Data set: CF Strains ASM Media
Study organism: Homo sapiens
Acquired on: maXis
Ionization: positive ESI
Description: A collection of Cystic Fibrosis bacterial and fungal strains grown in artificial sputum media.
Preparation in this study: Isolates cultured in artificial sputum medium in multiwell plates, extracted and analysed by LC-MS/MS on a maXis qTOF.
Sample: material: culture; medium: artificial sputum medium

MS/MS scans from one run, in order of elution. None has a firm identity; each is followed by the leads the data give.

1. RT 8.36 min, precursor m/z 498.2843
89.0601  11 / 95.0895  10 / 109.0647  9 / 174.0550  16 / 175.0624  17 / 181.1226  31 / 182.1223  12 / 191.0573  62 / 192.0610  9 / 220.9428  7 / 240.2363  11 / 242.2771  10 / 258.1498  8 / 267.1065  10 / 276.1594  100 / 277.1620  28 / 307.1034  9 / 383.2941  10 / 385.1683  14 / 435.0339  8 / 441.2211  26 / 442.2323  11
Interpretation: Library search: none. No confident formula. Low-mass fragments fit 89.0601 C4H9O2+.

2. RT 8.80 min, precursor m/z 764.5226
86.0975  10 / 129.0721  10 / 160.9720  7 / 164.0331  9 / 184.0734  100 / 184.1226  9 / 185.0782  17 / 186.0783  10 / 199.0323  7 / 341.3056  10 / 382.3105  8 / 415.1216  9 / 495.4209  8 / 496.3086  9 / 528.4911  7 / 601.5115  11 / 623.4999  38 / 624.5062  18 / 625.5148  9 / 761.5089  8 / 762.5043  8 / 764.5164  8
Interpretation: Tentative composition C43H75NO8P+. Class: Glycerophospholipids. Confidence 0.83.
Fragment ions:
86.0975 C5H12N+
164.0331 C8H6NO3+
184.0734 C5H15NO4P+
341.3056 C21H41O3+
764.5164 precursor

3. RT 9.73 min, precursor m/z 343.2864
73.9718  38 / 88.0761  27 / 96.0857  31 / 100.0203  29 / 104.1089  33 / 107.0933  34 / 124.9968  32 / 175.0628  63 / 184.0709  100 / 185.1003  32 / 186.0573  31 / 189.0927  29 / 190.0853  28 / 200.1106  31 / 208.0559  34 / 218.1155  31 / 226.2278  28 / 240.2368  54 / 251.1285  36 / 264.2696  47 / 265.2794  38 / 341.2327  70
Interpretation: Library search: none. No confident formula. Low-mass fragments fit 88.0761 C4H10NO+.

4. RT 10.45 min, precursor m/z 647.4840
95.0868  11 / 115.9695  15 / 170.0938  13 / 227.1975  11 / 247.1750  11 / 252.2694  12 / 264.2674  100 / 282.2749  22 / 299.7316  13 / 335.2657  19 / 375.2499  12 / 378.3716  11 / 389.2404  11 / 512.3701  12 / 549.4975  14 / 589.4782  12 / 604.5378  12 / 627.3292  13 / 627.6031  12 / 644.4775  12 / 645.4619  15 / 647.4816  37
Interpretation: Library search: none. No confident formula. Low-mass fragments fit 95.0868 C7H11+.

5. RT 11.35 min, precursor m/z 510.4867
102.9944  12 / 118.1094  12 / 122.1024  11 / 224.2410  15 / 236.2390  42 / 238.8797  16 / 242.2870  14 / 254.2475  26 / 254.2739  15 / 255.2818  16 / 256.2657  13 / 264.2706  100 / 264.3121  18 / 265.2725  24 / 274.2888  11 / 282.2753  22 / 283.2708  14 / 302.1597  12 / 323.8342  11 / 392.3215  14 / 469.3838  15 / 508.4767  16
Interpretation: Tentatively the lipid Cer 32:1;O2 (C32H63NO3, [M+H]+). Much of the strong signal is not assigned to this ion.

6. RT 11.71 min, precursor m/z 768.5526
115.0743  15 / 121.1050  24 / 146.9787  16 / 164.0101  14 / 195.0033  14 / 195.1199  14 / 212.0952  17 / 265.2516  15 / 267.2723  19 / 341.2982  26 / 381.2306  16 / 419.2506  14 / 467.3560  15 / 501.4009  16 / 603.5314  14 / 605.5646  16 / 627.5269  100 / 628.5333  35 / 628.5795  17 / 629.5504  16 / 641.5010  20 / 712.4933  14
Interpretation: Tentative composition C43H79NO8P+. Class: Glycerophospholipids. Confidence 0.84.
Fragment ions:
115.0743 C6H11O2+
164.0101 C4H7NO4P+
265.2516 C18H33O+
628.5333 C40H70NO4+
629.5504 C41H73O4+
712.4933 C39H71NO8P+ (C4H8 lost)

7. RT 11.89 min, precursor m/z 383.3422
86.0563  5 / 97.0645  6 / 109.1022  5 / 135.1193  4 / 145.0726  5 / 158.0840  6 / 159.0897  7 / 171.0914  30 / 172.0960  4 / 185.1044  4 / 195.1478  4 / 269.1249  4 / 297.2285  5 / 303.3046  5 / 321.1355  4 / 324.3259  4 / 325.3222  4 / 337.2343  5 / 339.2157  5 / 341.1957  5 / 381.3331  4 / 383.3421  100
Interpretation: Tentative composition C26H43N2+.
